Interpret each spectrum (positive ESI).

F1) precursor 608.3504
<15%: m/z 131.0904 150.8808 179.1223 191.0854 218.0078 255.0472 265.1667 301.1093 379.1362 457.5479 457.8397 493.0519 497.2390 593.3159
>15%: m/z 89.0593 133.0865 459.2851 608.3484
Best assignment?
Ion formula probably C25H54NO15+. A better scan would help confirm this. RT = 2.7 min

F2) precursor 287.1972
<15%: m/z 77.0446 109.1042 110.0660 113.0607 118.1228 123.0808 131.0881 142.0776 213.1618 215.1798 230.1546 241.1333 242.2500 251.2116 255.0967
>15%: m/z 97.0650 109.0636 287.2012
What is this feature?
By mass alone: 123.0808 C8H11O+, 118.1228 C6H16NO+, 97.0650 C6H9O+. Ranked ion formulas (unconfirmed): C14H27N2O4+ (score 0.35, explains 45%). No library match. RT = 4.7 min

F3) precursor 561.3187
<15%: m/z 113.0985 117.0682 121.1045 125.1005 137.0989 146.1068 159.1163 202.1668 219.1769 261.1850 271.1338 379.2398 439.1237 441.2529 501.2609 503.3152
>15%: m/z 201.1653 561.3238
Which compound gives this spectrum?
By mass alone: 159.1163 C12H15+. No formula scored well. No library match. RT = 5.6 min

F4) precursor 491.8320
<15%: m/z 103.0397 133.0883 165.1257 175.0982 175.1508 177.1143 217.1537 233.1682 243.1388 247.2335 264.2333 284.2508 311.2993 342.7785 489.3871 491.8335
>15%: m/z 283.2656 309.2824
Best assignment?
By mass alone: 103.0397 C4H7O3+. No formula scored well. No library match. RT = 7.5 min

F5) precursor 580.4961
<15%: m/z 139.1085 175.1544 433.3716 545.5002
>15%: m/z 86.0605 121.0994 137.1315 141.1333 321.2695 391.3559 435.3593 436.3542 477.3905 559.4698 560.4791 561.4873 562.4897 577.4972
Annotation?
By mass alone: 137.1315 C10H17+, 86.0605 C4H8NO+. No formula scored well. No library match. RT = 8.8 min

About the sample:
Organism or sample type: Homo sapiens
MS platform: maXis
Preparation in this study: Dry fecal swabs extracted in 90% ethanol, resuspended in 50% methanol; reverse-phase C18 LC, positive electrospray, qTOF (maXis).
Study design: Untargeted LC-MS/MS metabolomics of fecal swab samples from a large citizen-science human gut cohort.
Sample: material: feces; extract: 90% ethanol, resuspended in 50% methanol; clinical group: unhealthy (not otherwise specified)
Project: AmericanGut3K dataset
Keywords: Fecal
